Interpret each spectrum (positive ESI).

{"Id": "F1", "PrecursorMz": 665.3131, "Charge": "1+", "Mz": [67.0545,79.0544,81.0699,89.0597,91.0542,93.0699,95.0855,105.0698,107.0855,117.0698,119.0855,129.0697,131.0855,133.1011,143.0855,145.1011,147.1167,157.1012,159.1169,171.1167,173.1324,199.1480,365.2085,425.2292,485.2499,545.2711,605.2935,665.3152], "rel_int": [0.26,0.33,0.39,0.58,0.41,0.43,0.33,0.44,0.28,0.40,0.49,0.27,0.54,0.31,0.29,0.40,0.33,0.38,0.33,0.31,0.26,0.29,0.37,0.38,0.35,0.36,0.48,1.00], "ion": ["C5H7+","C6H7+","C6H9+","C4H9O2+","C7H7+","C7H9+","C7H11+","C8H9+","C8H11+","C9H9+","C9H11+","C10H9+","C10H11+","","C11H11+","C11H13+","C11H15+","C12H13+","C12H15+","C13H15+","C13H17+","C15H19+","C22H30NaO3+","C24H34NaO5+","C26H38NaO7+","C28H42NaO9+","C30H46NaO11+ (C2H4O2 lost)","C32H50NaO13+ (precursor)"]}
Call: C32H50NaO13+; most likely C32H50O13 as [M+Na]+. No structure assigned. This ion alone may not settle the call. RT 5.8 min.

{"Id": "F2", "PrecursorMz": 439.2301, "Charge": "1+", "Mz": [57.0703,59.0495,62.0604,69.0701,71.0857,81.0700,83.0857,85.1012,89.0596,93.0699,95.0855,107.0854,109.1011,121.1011,135.1166,155.0103,177.1638,199.1690,225.2212,259.1666,268.2630,299.2572,319.1879,371.1628,379.2076,433.1835,434.1878,439.2239], "rel_int": [0.11,0.05,0.20,0.04,0.08,0.07,0.04,0.05,0.03,0.03,0.11,0.03,0.05,0.04,0.03,0.07,0.06,0.07,0.03,0.03,0.09,1.00,0.11,0.07,0.16,0.06,0.03,0.17], "ion": ["C4H9+","C3H7O+","","","C5H11+","C6H9+","","C6H13+","","","C7H11+","","C8H13+","","","","C13H21+","C12H23O2+","","","","C18H35O3+","C17H28NaO4+","","C19H32NaO6+ (C2H4O2 lost)","","",""]}
Call: C21H36NaO8+; most likely C21H36O8 as [M+Na]+. No structure assigned. A better scan would help confirm this. RT 5.8 min.

{"Id": "F3", "PrecursorMz": 545.3654, "Charge": "1+", "Mz": [57.0703,69.0703,71.0858,73.0287,81.0699,83.0857,85.0284,85.1013,87.0441,89.0597,90.0629,93.0697,95.0854,97.1012,103.0390,109.0049,109.1013,121.0650,133.0858,177.1121,199.1691,200.1725,201.1752,202.1774,227.2006,447.3488,503.3172,545.3660], "rel_int": [0.07,0.04,0.09,0.03,0.04,0.03,0.04,0.06,0.07,0.29,0.02,0.02,0.04,0.02,0.02,0.02,0.02,0.03,0.12,0.03,0.47,0.42,0.21,0.03,0.15,0.02,0.05,1.00], "ion": ["C4H9+","C5H9+","C5H11+","C3H5O2+","C6H9+","C6H11+","C4H5O2+","C6H13+","C4H7O2+","C4H9O2+","","","C7H11+","C7H13+","C4H7O3+","","C8H13+","C8H9O+","","C8H17O4+","C12H23O2+","","","","C14H27O2+","","C24H48NaO9+ (C3H6 lost)","C27H54NaO9+ (precursor)"]}
Call: Tentative composition C27H54NaO9+. RT 5.8 min.
Structure candidates for C27H54O9 [M+Na]+, most likely first: CCCCCCCCCC(=O)OCCOCCOCCOCCOCCOCCOCCOC(C)C: 0.29; CCCCCCCCCCCC(=O)OCCOCCOCCOCCOCCOCCOCCOC: 0.09; heptacos-1-ene-4,6,8,10,12,14,16,18,24-nonol, C=CCC(O)CC(O)CC(O)CC(O)CC(O)CC(O)CC(O)CC(O)CCCCCC(O)CCC: 0.04; other: 0.58

{"Id": "F4", "PrecursorMz": 283.1879, "Charge": "1+", "Mz": [57.0703,67.0546,69.0702,71.0857,79.0546,81.0700,83.0856,85.1013,89.0597,93.0699,95.0854,97.1010,107.0855,109.1012,116.9857,121.1010,133.0858,135.1166,149.1325,151.1483,163.1482,177.1126,195.1379,199.1690,200.1726,205.0914,233.0705,283.1880], "rel_int": [0.20,0.09,0.12,0.12,0.06,0.19,0.11,0.06,1.00,0.14,0.21,0.07,0.15,0.16,0.05,0.11,0.38,0.09,0.08,0.05,0.10,0.06,0.20,0.26,0.06,0.07,0.06,0.67], "ion": ["C4H9+","C5H7+","C5H9+","C5H11+","C6H7+","C6H9+","C6H11+","C6H13+","","C7H9+","C7H11+","C7H13+","C8H11+","C8H13+","","C9H13+","","C10H15+","C11H17+","C11H19+","C12H19+","","C12H19O2+ (C2H9NaO2 lost)","C12H23O2+ (C2H5NaO2 lost)","","","","C14H28NaO4+ (precursor)"]}
Call: C14H28NaO4+; most likely C14H28O4 as [M+Na]+. No structure assigned. RT 5.8 min.

{"Id": "F5", "PrecursorMz": 199.1686, "Charge": "1+", "Mz": [55.0546,56.9651,57.0703,67.0545,69.0702,71.0858,73.0286,78.9972,79.0544,81.0700,83.0856,85.1012,93.0698,95.0855,97.0076,106.9919,107.0854,125.0025,133.0174,137.1321,155.1427,158.0028,176.0134,185.1011,199.1691], "rel_int": [0.01,0.01,0.09,0.02,0.03,0.12,0.02,0.01,0.01,0.06,0.01,0.08,0.01,0.07,0.02,0.07,0.01,0.11,0.01,0.01,0.01,0.06,0.02,0.01,1.00], "ion": ["C4H7+","","C4H9+","C5H7+","C5H9+","C5H11+","C3H5O2+","","C6H7+","C6H9+","C6H11+","C6H13+","C7H9+","C7H11+","","","C8H11+ (C4H12O2 lost)","","","C10H17+ (C2H6O2 lost)","C10H19O+ (C2H4O lost)","","","","C12H23O2+ (precursor)"]}
Call: Tentative composition C12H23O2+. RT 5.8 min.

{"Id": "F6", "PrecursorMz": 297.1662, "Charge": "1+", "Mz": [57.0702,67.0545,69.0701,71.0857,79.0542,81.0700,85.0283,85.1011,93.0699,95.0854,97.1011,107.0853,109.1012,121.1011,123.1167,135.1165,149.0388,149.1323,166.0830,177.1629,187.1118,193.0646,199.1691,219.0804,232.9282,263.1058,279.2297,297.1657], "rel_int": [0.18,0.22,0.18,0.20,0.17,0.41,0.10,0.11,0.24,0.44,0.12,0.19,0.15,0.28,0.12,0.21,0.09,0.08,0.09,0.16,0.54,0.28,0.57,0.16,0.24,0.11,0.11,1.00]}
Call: Likely inorganic or metal-containing ion. A better scan would help confirm this. RT 5.9 min.

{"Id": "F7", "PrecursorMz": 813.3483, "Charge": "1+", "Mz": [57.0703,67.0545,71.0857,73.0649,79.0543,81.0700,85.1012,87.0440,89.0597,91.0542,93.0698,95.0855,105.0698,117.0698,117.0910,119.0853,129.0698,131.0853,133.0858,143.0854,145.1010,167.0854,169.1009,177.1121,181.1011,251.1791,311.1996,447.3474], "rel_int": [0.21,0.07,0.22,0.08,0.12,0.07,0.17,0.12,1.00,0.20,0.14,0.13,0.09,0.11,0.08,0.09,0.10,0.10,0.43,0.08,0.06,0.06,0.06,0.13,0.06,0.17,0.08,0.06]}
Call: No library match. Formula: undetermined. Low-mass fragments fit 169.1009 C13H13+, 145.1010 C11H13+, 143.0854 C11H11+, 131.0853 C10H11+, 129.0698 C10H9+, 119.0853 C9H11+, 117.0910 C6H13O2+, 117.0698 C9H9+, 105.0698 C8H9+, 95.0855 C7H11+, 93.0698 C7H9+, 91.0542 C7H7+, 89.0597 C4H9O2+, 87.0440 C4H7O2+, 85.1012 C6H13+, 81.0700 C6H9+, 79.0543 C6H7+, 73.0649 C4H9O+, 71.0857 C5H11+, 67.0545 C5H7+, 57.0703 C4H9+. Often a marker: 91.0542 (benzyl or tropylium), 89.0597 (polyethylene glycol unit); isomers are possible. RT 5.9 min.

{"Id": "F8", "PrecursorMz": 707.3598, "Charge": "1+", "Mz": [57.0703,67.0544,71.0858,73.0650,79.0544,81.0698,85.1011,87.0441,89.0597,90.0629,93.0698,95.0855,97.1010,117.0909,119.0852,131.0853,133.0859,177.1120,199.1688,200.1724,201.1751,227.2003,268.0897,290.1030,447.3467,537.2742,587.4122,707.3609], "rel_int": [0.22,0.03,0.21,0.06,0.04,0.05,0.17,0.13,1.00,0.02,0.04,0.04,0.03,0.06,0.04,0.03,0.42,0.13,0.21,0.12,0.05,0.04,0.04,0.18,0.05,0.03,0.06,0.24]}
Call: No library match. Formula candidates: C32H55N2O15+, score 0.16. Low-mass fragments fit 117.0909 C6H13O2+, 89.0597 C4H9O2+, 87.0441 C4H7O2+, 85.1011 C6H13+, 81.0698 C6H9+, 73.0650 C4H9O+, 71.0858 C5H11+, 57.0703 C4H9+. Often a marker: 89.0597 (polyethylene glycol unit); isomers are possible. RT 5.9 min.

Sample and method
Sample origin: Homo sapiens
MS platform: Q Exactive
Study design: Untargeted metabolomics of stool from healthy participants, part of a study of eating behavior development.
Extract: ethanol-water (9:1)
Material: stool
Method: C18 RP-UHPLC, Q Exactive, positive mode
Clinical group: healthy
Study: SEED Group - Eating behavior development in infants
